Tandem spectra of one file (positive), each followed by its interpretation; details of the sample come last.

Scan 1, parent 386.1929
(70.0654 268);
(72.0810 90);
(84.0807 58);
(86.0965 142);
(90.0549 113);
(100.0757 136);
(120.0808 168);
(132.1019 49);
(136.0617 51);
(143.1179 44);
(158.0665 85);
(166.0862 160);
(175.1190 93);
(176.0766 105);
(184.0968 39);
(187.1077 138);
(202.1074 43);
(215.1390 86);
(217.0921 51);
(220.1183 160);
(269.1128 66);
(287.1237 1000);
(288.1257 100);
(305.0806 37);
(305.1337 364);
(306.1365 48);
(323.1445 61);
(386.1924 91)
Low-mass fragments fit 136.0617 C5H6N5+, 120.0808 C8H10N+, 100.0757 C5H10NO+, 90.0549 C3H8NO2+, 86.0965 C5H12N+, 84.0807 C5H10N+, 72.0810 C4H10N+, 70.0654 C4H8N+. Possible markers: 120.0808 (phenylalanine immonium), 70.0654 (proline immonium). Formula: undetermined. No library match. Retention time: 33 s.

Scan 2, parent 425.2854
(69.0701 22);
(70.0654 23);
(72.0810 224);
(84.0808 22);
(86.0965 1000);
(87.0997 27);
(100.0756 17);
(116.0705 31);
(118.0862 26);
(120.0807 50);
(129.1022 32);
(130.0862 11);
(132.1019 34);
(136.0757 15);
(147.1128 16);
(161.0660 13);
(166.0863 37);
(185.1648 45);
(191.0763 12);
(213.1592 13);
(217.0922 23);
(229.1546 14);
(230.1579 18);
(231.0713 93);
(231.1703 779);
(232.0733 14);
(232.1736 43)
Low-mass fragments fit 86.0965 C5H12N+, 72.0810 C4H10N+. Possible markers: 86.0965 (leucine or isoleucine immonium). Ranked ion formulas (unconfirmed): C19H41N2O8+ 0.09. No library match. Retention time: 33 s.

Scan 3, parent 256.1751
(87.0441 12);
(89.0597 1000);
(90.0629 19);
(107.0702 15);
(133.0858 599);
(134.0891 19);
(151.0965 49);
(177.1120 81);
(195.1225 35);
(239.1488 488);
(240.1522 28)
Likely pentaethylene glycol, OCCOCCOCCOCCOCCO or a close isomer (C10H22O6, [M+NH4]+). Likely class: Organooxygen compounds. Retention time: 36 s.
Peaks:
- 89.0597 = C4H9O2+ (loss of C6H17NO4)
- 133.0858 = C6H13O3+ (loss of C4H13NO3)
- 151.0965 = C6H15O4+ (loss of C4H11NO2)
- 177.1120 = C8H17O4+ (loss of C2H9NO2)
- 239.1488 = C10H23O6+ (loss of NH3)
Ranked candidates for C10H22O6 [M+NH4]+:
- 0.46 pentaethylene glycol, OCCOCCOCCOCCOCCO
- 0.54 something else

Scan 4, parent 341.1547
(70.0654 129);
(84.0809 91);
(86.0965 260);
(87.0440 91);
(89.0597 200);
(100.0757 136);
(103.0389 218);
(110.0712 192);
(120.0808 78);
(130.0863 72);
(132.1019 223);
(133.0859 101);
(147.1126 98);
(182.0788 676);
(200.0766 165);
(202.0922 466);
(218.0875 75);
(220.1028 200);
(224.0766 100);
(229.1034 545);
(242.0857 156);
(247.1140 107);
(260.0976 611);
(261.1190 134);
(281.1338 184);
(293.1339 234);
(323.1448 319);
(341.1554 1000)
Mass differences fit H2O to 323.1448, C2H4O2 to 281.1338. Low-mass fragments fit 147.1126 C6H15N2O2+, 133.0859 C6H13O3+, 132.1019 C6H14NO2+, 130.0863 C6H12NO2+, 120.0808 C8H10N+, 110.0712 C5H8N3+, 103.0389 C4H7O3+, 100.0757 C5H10NO+, 89.0597 C4H9O2+, 87.0440 C4H7O2+, 86.0965 C5H12N+, 84.0809 C5H10N+, 70.0654 C4H8N+. Possible markers: 110.0712 (histidine immonium), 89.0597 (polyethylene glycol unit), 86.0965 (leucine or isoleucine immonium). Formula: undetermined. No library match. Retention time: 34 s.

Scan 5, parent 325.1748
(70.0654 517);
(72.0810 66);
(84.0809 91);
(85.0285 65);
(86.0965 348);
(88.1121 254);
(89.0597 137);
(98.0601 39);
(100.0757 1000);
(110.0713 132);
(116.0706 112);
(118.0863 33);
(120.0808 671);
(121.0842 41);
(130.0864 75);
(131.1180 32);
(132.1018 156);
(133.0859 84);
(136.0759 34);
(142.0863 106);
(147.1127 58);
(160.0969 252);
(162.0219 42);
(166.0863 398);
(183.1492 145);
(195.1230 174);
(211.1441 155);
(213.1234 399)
Likely formula C16H24N2O5 ([M+H]+, ion C16H25N2O5+). A better scan would help confirm this. Retention time: 35 s.
Peaks:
- 70.0654 = C4H8N+
- 72.0810 = C4H10N+
- 84.0809 = C5H10N+
- 85.0285 = C4H5O2+
- 86.0965 = C5H12N+
- 88.1121 = C5H14N+
- 89.0597 = C4H9O2+
- 100.0757 = C5H10NO+
- 116.0706 = C5H10NO2+
- 120.0808 = C8H10N+
- 130.0864 = C6H12NO2+ (loss of C10H13NO3)
- 132.1018 = C6H14NO2+ (loss of C10H11NO3)
- 133.0859 = C6H13O3+ (loss of C10H12N2O2)
- 142.0863 = C7H12NO2+ (loss of C9H13NO3)
- 147.1127 = C6H15N2O2+ (loss of C10H10O3)
- 160.0969 = C7H14NO3+ (loss of C9H11NO2)
- 166.0863 = C9H12NO2+ (loss of C7H13NO3)
- 183.1492 = C10H19N2O+ (loss of C6H6O4)
- 195.1230 = C8H19O5+ (loss of C8H6N2)
- 211.1441 = C11H19N2O2+ (loss of C5H6O3)
- 213.1234 = C10H17N2O3+ (loss of C6H8O2)

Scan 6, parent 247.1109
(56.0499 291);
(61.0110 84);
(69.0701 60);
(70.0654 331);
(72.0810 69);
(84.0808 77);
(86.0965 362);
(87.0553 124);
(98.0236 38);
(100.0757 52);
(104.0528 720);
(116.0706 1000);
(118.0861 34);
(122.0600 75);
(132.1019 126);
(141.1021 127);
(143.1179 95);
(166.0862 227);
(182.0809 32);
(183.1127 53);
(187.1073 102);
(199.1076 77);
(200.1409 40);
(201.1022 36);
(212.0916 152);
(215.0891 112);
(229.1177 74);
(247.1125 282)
Likely Methionylproline, CSCCC(N)C(=O)N1CCCC1C(=O)O or a close isomer (C10H18N2O3S, [M+H]+). Retention time: 33 s.
Peaks:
- 56.0499 = C3H6N+ (loss of C7H13NO3S)
- 61.0110 = C2H5S+ (loss of C8H14N2O3)
- 69.0701 = C5H9+ (loss of C5H10N2O3S)
- 70.0654 = C4H8N+ (loss of C6H11NO3S)
- 72.0810 = C4H10N+ (loss of C6H9NO3S)
- 84.0808 = C5H10N+ (loss of C5H9NO3S)
- 86.0965 = C5H12N+ (loss of C5H7NO3S)
- 87.0553 = C3H7N2O+ (loss of C7H12O2S)
- 100.0757 = C5H10NO+ (loss of C5H9NO2S)
- 104.0528 = C4H10NS+ (loss of C6H9NO3)
- 116.0706 = C5H10NO2+ (loss of C5H9NOS)
- 122.0600 = C7H8NO+ (loss of C3H11NO2S)
- 132.1019 = C6H14NO2+ (loss of C4H5NOS)
- 141.1021 = C7H13N2O+ (loss of C3H6O2S)
- 143.1179 = C7H15N2O+ (loss of C3H4O2S)
- 166.0862 = C9H12NO2+ (loss of CH7NOS)
- 183.1127 = C9H15N2O2+ (loss of CH4OS)
- 187.1073 = C8H15N2O3+ (loss of C2H4S)
- 199.1076 = C9H15N2O3+ (loss of CH4S)
- 247.1125 = C10H19N2O3S+ (precursor)
Ranked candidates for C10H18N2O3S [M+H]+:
- 0.70 Methionylproline, CSCCC(N)C(=O)N1CCCC1C(=O)O
- 0.30 something else

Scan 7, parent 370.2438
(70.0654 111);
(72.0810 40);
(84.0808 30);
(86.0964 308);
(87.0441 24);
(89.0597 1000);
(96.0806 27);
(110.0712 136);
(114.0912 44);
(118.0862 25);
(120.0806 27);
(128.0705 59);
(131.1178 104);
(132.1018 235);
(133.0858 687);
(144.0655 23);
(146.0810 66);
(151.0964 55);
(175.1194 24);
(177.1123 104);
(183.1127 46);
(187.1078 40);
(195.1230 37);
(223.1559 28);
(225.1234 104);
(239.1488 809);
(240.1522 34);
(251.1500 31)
Best ion formula, uncertain: C16H36NO8+. This ion alone may not settle the call. Retention time: 35 s.
Peaks:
- 70.0654 = C4H8N+
- 72.0810 = C4H10N+
- 86.0964 = C5H12N+
- 89.0597 = C4H9O2+
- 114.0912 = C6H12NO+
- 128.0705 = C6H10NO2+
- 132.1018 = C6H14NO2+
- 133.0858 = C6H13O3+
- 146.0810 = C6H12NO3+
- 151.0964 = C6H15O4+
- 177.1123 = C8H17O4+ (loss of C8H19NO4)
- 239.1488 = C10H23O6+ (loss of C6H13NO2)

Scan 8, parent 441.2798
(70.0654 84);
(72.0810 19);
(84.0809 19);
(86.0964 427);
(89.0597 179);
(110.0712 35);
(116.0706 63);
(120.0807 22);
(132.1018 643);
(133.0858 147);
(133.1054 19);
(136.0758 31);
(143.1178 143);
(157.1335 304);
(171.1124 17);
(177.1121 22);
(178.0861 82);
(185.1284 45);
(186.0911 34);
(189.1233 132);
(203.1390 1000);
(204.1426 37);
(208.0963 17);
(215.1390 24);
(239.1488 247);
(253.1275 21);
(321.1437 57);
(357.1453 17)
Low-mass fragments fit 157.1335 C8H17N2O+, 143.1178 C7H15N2O+, 133.0858 C6H13O3+, 132.1018 C6H14NO2+, 116.0706 C5H10NO2+, 89.0597 C4H9O2+, 86.0964 C5H12N+, 70.0654 C4H8N+. Possible markers: 89.0597 (polyethylene glycol unit), 86.0964 (leucine or isoleucine immonium). Ranked ion formulas (unconfirmed): C19H41N2O9+ 0.20. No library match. Retention time: 37 s.

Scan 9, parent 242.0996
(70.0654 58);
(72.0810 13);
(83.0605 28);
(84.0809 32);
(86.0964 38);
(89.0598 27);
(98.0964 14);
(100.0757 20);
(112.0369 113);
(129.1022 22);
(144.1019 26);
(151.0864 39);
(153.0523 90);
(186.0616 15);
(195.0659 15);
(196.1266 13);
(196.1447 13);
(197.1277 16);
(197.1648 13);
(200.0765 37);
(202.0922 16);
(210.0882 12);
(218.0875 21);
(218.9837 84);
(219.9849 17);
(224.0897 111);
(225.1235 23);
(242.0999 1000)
[M+Na]+ of C9H17NO5; best candidate, uncertain: pantothenic acid, CC(C)(CO)C(O)C(=O)NCCC(=O)O. Retention time: 34 s.
Peaks:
- 70.0654 = C4H8N+ (loss of C5H9NaO5)
- 72.0810 = C4H10N+ (loss of C5H7NaO5)
- 84.0809 = C5H10N+ (loss of C4H7NaO5)
- 86.0964 = C5H12N+ (loss of C4H5NaO5)
- 89.0598 = C4H9O2+ (loss of C5H8NNaO3)
- 98.0964 = C6H12N+ (loss of C3H5NaO5)
- 100.0757 = C5H10NO+ (loss of C4H7NaO4)
- 112.0369 = C3H7NNaO2+ (loss of C6H10O3)
- 144.1019 = C7H14NO2+ (loss of C2H3NaO3)
- 153.0523 = C6H10NaO3+ (loss of C3H7NO2)
- 224.0897 = C9H15NNaO4+ (loss of H2O)
- 242.0999 = C9H17NNaO5+ (precursor)
Ranked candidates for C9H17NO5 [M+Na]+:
- 0.56 pantothenic acid, CC(C)(CO)C(O)C(=O)NCCC(=O)O
- 0.44 something else

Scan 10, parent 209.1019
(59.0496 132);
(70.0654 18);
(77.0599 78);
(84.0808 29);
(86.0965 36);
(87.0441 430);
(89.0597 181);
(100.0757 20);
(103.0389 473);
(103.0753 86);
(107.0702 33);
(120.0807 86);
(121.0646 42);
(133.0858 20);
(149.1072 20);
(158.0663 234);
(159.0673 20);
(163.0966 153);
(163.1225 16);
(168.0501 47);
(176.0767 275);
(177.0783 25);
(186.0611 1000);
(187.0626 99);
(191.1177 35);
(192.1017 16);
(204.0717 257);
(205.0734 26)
The ion is C8H17O6+. Retention time: 34 s.

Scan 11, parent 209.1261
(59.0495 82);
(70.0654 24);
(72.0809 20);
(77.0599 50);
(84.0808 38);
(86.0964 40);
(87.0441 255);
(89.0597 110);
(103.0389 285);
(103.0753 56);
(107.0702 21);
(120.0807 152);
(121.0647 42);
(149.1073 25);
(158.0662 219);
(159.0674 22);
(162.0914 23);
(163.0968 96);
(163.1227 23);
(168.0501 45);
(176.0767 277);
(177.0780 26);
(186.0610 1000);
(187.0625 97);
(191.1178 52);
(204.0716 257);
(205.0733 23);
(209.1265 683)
The ion is C9H18N2NaO2+. This ion alone may not settle the call. Much of the strong signal is not assigned to this ion. Retention time: 35 s.

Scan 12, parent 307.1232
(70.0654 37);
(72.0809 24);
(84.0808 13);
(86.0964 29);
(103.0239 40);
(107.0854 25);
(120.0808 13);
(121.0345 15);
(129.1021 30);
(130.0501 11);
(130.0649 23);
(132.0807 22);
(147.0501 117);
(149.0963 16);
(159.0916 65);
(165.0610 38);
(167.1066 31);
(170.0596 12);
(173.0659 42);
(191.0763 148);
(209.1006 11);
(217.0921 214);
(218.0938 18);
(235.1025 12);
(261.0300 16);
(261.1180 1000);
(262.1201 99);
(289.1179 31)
Mass differences fit CH2O2 to 261.1180. Low-mass fragments fit 159.0916 C10H11N2+. Formula: undetermined. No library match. Retention time: 37 s.

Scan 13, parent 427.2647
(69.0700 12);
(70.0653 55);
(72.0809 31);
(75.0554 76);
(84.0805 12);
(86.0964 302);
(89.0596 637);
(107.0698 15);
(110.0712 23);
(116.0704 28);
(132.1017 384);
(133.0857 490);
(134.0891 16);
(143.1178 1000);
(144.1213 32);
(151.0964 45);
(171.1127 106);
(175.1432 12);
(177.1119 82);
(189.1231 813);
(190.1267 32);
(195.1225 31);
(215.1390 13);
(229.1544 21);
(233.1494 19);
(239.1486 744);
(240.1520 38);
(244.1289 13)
Low-mass fragments fit 143.1178 C7H15N2O+, 89.0596 C4H9O2+, 86.0964 C5H12N+, 75.0554 C2H7N2O+, 70.0653 C4H8N+. Possible markers: 89.0596 (polyethylene glycol unit), 86.0964 (leucine or isoleucine immonium). Ranked ion formulas (unconfirmed): C18H39N2O9+ 0.15. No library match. Retention time: 37 s.

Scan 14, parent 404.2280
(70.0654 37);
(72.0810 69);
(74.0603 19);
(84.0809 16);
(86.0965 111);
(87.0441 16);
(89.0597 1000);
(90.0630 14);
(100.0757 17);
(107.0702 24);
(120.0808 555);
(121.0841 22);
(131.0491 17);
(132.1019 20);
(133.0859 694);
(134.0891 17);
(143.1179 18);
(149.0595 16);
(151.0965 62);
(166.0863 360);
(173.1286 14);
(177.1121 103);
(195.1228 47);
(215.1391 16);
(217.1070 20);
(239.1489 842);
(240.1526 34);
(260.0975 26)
Ranked ion formulas (unconfirmed): C19H34NO8+ 0.80. Assuming C19H34NO8+: assigned ions: 239.1489 C10H23O6+, 195.1228 C8H19O5+, 177.1121 C8H17O4+, 166.0863 C9H12NO2+, 151.0965 C6H15O4+, 133.0859 C6H13O3+, 89.0597 C4H9O2+. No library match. Retention time: 34 s.

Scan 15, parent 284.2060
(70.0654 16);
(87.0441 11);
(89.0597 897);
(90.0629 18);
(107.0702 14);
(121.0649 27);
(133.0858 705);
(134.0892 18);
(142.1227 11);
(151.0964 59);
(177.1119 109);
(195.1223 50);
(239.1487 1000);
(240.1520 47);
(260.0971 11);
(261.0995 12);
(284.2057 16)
[M+NH4]+ of C12H26O6; best candidate, uncertain: 3,6,9,12,15-Pentaoxaheptadecan-1-ol, CCOCCOCCOCCOCCOCCO. Retention time: 36 s.
Peaks:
- 89.0597 = C4H9O2+ (loss of C8H21NO4)
- 133.0858 = C6H13O3+ (loss of C6H17NO3)
- 151.0964 = C6H15O4+ (loss of C6H15NO2)
- 195.1223 = C8H19O5+ (loss of C4H11NO)
- 239.1487 = C10H23O6+ (loss of C2H7N)
- 284.2057 = C12H30NO6+ (precursor)
Ranked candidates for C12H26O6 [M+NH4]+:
- 0.55 3,6,9,12,15-Pentaoxaheptadecan-1-ol, CCOCCOCCOCCOCCOCCO
- 0.45 something else

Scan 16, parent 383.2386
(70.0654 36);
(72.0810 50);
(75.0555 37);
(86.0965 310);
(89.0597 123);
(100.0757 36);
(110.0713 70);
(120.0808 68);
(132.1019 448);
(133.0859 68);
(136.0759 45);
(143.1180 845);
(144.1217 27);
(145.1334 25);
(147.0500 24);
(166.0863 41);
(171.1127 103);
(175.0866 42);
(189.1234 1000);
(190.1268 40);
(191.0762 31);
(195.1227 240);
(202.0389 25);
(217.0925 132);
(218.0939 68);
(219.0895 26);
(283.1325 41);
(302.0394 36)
Low-mass fragments fit 171.1127 C8H15N2O2+, 143.1180 C7H15N2O+, 133.0859 C6H13O3+, 132.1019 C6H14NO2+, 120.0808 C8H10N+, 110.0713 C5H8N3+, 89.0597 C4H9O2+, 86.0965 C5H12N+, 72.0810 C4H10N+. Possible markers: 86.0965 (leucine or isoleucine immonium). Formula: undetermined. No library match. Retention time: 33 s.

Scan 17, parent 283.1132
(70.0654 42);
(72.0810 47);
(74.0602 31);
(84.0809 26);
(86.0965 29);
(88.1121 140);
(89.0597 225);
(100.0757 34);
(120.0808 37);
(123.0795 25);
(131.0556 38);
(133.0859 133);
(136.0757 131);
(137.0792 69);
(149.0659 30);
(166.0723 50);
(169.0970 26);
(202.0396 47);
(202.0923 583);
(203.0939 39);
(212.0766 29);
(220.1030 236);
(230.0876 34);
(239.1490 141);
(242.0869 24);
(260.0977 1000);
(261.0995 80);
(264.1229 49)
Best ion formula, uncertain: C12H20NaO6+. This spectrum alone may not be enough to confirm it. Much of the strong signal is not assigned to this ion. Retention time: 34 s.

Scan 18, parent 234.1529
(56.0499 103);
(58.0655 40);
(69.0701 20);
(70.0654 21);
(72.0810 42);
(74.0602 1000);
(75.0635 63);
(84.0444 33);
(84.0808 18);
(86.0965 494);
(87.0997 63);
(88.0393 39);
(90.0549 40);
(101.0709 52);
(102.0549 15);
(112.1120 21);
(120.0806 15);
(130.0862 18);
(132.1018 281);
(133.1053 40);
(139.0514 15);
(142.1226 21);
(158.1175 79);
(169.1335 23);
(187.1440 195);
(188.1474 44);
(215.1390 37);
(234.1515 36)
[M+H]+ of C10H20N2O4; a weak lead is Ile-Thr, CCC(C)C(N)C(=O)NC(C(=O)O)C(C)O or something close to it. The selected precursor is its M+1 isotope peak. Retention time: 36 s.

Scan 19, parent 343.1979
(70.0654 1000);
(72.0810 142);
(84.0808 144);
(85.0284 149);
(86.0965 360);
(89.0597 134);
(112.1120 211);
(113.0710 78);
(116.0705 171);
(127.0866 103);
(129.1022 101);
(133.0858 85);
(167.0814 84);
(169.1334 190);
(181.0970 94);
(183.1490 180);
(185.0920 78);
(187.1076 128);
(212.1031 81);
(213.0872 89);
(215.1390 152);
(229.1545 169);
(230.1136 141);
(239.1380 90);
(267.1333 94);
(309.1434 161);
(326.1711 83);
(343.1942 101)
Likely formula C15H26N4O5 ([M+H]+, ion C15H27N4O5+). A better scan would help confirm this. Retention time: 36 s.
Peaks:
- 70.0654 = C4H8N+
- 72.0810 = C4H10N+
- 84.0808 = C5H10N+
- 85.0284 = C4H5O2+
- 86.0965 = C5H12N+
- 89.0597 = C4H9O2+
- 112.1120 = C7H14N+
- 113.0710 = C5H9N2O+
- 116.0705 = C5H10NO2+
- 127.0866 = C6H11N2O+
- 129.1022 = C6H13N2O+
- 133.0858 = C6H13O3+
- 167.0814 = C8H11N2O2+ (loss of C7H16N2O3)
- 169.1334 = C9H17N2O+ (loss of C6H10N2O4)
- 181.0970 = C9H13N2O2+ (loss of C6H14N2O3)
- 183.1490 = C10H19N2O+ (loss of C5H8N2O4)
- 185.0920 = C8H13N2O3+ (loss of C7H14N2O2)
- 187.1076 = C8H15N2O3+ (loss of C7H12N2O2)
- 212.1031 = C9H14N3O3+ (loss of C6H13NO2)
- 213.0872 = C9H13N2O4+ (loss of C6H14N2O)
- 215.1390 = C10H19N2O3+ (loss of C5H8N2O2)
- 229.1545 = C11H21N2O3+ (loss of C4H6N2O2)
- 230.1136 = C9H16N3O4+ (loss of C6H11NO)
- 239.1380 = C12H19N2O3+ (loss of C3H8N2O2)
- 267.1333 = C13H19N2O4+ (loss of C2H8N2O)
- 326.1711 = C15H24N3O5+ (loss of NH3)
- 343.1942 = C15H27N4O5+ (precursor)
Ranked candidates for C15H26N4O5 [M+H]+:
- 0.05 Leu-Asn-Pro, CC(C)CC(N)C(=O)NC(CC(N)=O)C(=O)N1CCCC1C(=O)O
- 0.03 Gln-Val-Pro, CC(C)C(NC(=O)C(N)CCC(N)=O)C(=O)N1CCCC1C(=O)O
- 0.03 Asn-Ile-Pro, CCC(C)C(NC(=O)C(N)CC(N)=O)C(=O)N1CCCC1C(=O)O
- 0.89 something else

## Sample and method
Organism: Homo sapiens
Acquired on: Q Exactive
Study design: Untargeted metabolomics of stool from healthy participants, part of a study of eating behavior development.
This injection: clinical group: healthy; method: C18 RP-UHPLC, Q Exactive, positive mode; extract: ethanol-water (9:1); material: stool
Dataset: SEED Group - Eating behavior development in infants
Tags: Metabolomics
MassIVE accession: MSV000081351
